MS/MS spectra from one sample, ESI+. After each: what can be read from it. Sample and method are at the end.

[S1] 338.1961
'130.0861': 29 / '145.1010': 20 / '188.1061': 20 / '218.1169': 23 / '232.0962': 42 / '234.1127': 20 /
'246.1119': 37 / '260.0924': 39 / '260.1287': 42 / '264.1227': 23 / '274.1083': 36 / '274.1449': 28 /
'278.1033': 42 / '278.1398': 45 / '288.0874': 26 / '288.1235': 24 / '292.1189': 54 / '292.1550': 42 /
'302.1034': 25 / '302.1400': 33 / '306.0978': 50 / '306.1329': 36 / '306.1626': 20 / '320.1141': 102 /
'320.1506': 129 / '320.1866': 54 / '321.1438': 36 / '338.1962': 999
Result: Ion formula probably C18H28NO5+. This ion alone may not settle the call. Observed at 49 s.

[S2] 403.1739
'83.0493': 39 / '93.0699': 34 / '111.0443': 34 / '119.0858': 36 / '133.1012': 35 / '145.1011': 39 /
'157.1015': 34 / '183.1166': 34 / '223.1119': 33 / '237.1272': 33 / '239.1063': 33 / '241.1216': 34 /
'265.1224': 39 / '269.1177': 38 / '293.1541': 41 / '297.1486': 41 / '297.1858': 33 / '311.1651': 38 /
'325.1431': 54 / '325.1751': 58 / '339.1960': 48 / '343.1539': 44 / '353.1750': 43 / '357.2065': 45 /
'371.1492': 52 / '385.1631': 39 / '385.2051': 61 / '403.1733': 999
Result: Ion formula probably C22H27O7+. This spectrum alone may not be enough to confirm it. Estimated probability 0.67. Observed at 37 s.
Peak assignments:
- 403.1733 precursor
- 385.1631 C22H25O6+ loss of H2O
- 371.1492 C21H23O6+ loss of CH4O
- 343.1539 C20H23O5+ loss of C2H4O2
- 325.1431 C20H21O4+ loss of C2H6O3
- 311.1651 C20H23O3+ loss of C2H4O4
- 297.1858 C20H25O2+ loss of C2H2O5
- 297.1486 C19H21O3+ loss of C3H6O4
- 293.1541 C20H21O2+ loss of C2H6O5
- 269.1177 C17H17O3+ loss of C5H10O4
- 265.1224 C18H17O2+ loss of C4H10O5
- 241.1216 C16H17O2+ loss of C6H10O5
- 239.1063 C16H15O2+ loss of C6H12O5
- 237.1272 C17H17O+ loss of C5H10O6
- 223.1119 C16H15O+ loss of C6H12O6
- 183.1166 C14H15+
- 157.1015 C12H13+
- 145.1011 C11H13+
- 133.1012 C10H13+
- 119.0858 C9H11+
- 111.0443 C6H7O2+
- 93.0699 C7H9+
- 83.0493 C5H7O+

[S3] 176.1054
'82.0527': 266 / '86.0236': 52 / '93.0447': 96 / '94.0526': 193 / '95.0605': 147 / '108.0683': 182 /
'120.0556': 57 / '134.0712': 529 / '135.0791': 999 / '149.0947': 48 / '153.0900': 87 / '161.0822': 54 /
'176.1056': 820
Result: By mass alone: 161.0822 C8H9N4+, 134.0712 C7H8N3+, 120.0556 C6H6N3+. Observed at 29 s.

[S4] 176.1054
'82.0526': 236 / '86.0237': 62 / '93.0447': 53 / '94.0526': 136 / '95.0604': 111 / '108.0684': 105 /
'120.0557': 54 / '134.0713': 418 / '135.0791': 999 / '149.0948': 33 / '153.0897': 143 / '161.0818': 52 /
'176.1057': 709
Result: By mass alone: 134.0713 C7H8N3+, 120.0557 C6H6N3+. Observed at 16 s.

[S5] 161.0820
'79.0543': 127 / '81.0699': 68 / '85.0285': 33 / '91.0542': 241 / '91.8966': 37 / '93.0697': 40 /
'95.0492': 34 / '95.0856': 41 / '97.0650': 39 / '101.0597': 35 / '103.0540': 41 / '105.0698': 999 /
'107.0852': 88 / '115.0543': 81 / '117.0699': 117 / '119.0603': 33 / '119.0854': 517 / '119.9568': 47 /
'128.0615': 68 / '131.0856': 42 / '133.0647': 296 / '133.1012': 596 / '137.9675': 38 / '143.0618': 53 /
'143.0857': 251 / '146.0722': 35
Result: Ion formula C8H9N4+; adduct and structure open. This scan alone may not settle the call. Observed at 30 s.

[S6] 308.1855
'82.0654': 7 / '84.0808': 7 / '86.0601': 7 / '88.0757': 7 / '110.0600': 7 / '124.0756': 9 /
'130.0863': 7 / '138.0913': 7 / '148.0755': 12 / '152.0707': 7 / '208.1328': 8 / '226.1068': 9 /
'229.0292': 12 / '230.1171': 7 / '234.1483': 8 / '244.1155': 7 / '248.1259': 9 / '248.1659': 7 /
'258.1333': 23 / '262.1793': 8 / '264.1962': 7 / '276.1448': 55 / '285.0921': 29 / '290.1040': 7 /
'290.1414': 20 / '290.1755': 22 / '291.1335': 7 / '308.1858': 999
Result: Ion formula probably C17H26NO4+. Estimated probability 0.80. Observed at 39 s.
Peak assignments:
- 308.1858 precursor
- 290.1755 C17H24NO3+ loss of H2O
- 264.1962 C16H26NO2+ loss of CO2
- 262.1793 C16H24NO2+ loss of CH2O2
- 234.1483 C14H20NO2+ loss of C3H6O2
- 230.1171 C14H16NO2+ loss of C3H10O2
- 226.1068 C11H16NO4+ loss of C6H10
- 208.1328 C12H18NO2+ loss of C5H8O2
- 152.0707 C8H10NO2+ loss of C9H16O2
- 148.0755 C9H10NO+ loss of C8H16O3
- 138.0913 C8H12NO+ loss of C9H14O3
- 130.0863 C6H12NO2+ loss of C11H14O2
- 124.0756 C7H10NO+ loss of C10H16O3
- 110.0600 C6H8NO+ loss of C11H18O3
- 88.0757 C4H10NO+
- 86.0601 C4H8NO+
- 84.0808 C5H10N+
- 82.0654 C5H8N+

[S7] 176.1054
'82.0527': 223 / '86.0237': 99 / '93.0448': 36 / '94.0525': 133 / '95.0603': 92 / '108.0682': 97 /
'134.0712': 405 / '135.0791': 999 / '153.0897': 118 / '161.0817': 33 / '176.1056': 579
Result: By mass alone: 134.0712 C7H8N3+. Observed at 3 s.

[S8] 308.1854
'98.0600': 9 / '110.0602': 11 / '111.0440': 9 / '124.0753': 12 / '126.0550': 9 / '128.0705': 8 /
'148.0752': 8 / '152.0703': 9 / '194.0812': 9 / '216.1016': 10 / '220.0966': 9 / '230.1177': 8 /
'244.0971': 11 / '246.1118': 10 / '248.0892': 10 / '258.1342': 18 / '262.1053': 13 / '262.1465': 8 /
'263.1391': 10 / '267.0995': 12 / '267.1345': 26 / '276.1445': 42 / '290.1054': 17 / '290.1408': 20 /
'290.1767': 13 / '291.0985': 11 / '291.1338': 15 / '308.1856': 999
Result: Ion formula probably C17H26NO4+. Observed at 45 s.

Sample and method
Source given for the study: environmental samples
Mass spectrometer: Q Exactive
Preparation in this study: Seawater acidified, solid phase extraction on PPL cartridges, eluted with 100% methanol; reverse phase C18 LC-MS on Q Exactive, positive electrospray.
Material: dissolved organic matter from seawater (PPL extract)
Extract: solid phase extraction (PPL), methanol
Method: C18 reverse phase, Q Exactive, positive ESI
Dataset: Lab ETNP 2017 and 2018
